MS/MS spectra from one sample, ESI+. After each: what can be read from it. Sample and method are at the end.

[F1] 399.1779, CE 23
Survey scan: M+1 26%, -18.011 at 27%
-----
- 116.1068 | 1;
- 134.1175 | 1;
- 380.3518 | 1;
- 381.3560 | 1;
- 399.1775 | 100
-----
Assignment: Best ion formula, uncertain: C21H28NaO6+. This ion alone may not settle the call. Retention 1117 s.

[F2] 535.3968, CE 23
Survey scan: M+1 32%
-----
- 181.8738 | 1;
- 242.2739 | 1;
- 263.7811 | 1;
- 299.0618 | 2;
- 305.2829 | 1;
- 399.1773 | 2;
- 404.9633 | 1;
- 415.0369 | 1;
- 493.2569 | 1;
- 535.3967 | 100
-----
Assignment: Best ion formula, uncertain: C30H56NaO6+. This ion alone may not settle the call. Retention 1117 s.

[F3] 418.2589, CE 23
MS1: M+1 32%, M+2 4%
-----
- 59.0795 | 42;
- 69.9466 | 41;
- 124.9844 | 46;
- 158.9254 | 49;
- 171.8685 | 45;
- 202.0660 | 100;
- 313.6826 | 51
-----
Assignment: Best ion formula, uncertain: C24H36NO5+. Retention 1118 s.

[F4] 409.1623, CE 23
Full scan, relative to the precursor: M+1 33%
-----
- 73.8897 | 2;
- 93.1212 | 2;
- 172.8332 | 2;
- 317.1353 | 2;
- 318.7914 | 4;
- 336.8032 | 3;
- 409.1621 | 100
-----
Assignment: Best ion formula, uncertain: C22H26NaO6+. This ion alone may not settle the call. Retention 1119 s.

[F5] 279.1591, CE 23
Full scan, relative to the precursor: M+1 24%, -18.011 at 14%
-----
- 57.0699 | 16 C4H9+;
- 125.9690 | 11;
- 149.0233 | 100 C8H5O3+;
- 167.0338 | 21 C8H7O4+
-----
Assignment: Tentatively MEHP, CCCCC(CC)COC(=O)c1ccccc1C(=O)O or a related isomer (C16H22O4, [M+H]+). Class: Benzene and substituted derivatives. Confidence 0.66. Retention 1119 s.
Chance of each structure for C16H22O4 [M+H]+: 0.33 MEHP, CCCCC(CC)COC(=O)c1ccccc1C(=O)O; 0.04 Octyl hydrogen phthalate, CCCCCCCCOC(=O)c1ccccc1C(=O)O; 0.63 other

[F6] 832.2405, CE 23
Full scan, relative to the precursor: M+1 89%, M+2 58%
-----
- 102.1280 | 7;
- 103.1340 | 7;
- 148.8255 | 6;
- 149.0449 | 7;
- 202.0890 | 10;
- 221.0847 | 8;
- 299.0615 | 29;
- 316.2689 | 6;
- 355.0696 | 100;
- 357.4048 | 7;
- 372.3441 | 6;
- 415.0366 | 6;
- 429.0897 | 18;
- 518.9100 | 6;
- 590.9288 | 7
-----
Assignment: Likely siloxane background ion. A better scan would help confirm this. Confidence 0.93. Retention 1119 s.

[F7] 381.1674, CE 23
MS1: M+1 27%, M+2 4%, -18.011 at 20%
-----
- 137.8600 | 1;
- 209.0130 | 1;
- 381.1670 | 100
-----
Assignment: Best ion formula, uncertain: C21H26NaO5+. This ion alone may not settle the call. Retention 1120 s.

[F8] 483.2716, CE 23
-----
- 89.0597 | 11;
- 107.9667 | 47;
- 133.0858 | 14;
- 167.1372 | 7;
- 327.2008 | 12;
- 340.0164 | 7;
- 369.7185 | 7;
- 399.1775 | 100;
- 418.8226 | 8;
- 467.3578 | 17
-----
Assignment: Unknown. Retention 1120 s.

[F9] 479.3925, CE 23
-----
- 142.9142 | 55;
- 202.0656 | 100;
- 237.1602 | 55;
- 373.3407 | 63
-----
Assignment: Best ion formula, uncertain: C29H52NO4+. The selected precursor is its M+1 isotope peak. The spectrum may be mixed. Retention 1120 s.

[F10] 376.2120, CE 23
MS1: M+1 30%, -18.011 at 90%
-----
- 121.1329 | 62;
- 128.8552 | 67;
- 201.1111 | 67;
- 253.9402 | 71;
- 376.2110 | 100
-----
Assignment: Best ion formula, uncertain: C21H30NO5+. Much of the strong signal is not assigned to this ion. Retention 1120 s.

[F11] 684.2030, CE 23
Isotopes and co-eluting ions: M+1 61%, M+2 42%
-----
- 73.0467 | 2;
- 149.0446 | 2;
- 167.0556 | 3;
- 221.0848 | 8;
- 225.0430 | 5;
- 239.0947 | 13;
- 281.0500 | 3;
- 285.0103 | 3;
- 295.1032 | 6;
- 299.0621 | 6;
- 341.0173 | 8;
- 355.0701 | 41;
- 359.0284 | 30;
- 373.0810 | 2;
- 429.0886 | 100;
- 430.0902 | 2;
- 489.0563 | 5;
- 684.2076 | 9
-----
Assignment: Likely siloxane background ion. Confidence 0.95. Retention 1121 s.

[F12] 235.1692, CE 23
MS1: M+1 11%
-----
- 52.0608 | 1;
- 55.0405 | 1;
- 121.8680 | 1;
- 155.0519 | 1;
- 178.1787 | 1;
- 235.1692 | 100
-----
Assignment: Best ion formula, uncertain: C15H23O2+. A better scan would help confirm this. Retention 1121 s.

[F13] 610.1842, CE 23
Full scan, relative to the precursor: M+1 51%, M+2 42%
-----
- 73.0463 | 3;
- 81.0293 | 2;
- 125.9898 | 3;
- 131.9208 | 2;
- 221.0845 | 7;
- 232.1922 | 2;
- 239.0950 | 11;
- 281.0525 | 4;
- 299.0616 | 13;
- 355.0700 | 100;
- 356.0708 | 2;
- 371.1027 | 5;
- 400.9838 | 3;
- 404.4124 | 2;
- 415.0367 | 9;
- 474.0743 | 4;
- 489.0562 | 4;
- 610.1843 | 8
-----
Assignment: Likely siloxane background ion. Confidence 0.95. Retention 1122 s.

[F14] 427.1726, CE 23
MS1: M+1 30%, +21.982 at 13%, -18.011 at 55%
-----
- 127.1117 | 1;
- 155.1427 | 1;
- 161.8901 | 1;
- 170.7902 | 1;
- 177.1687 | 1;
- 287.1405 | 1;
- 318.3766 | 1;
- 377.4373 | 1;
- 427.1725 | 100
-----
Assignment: Best ion formula, uncertain: C22H28NaO7+. A better scan would help confirm this. Retention 1122 s.

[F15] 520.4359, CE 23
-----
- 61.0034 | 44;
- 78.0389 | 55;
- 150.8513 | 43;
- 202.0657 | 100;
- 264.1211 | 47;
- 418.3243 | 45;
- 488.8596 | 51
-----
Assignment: Best ion formula, uncertain: C32H58NO4+. Much of the strong signal is not assigned to this ion. The spectrum may be mixed. Retention 1122 s.

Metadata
Sample origin: Homo sapiens
Mass spectrometer: Thermo Orbitrap Exploris 240
Strain: HFF-hTERT fibroblasts
Material: cultured fibroblast cells
Time: 48 hours post infection
Treatment: mock infection
Sample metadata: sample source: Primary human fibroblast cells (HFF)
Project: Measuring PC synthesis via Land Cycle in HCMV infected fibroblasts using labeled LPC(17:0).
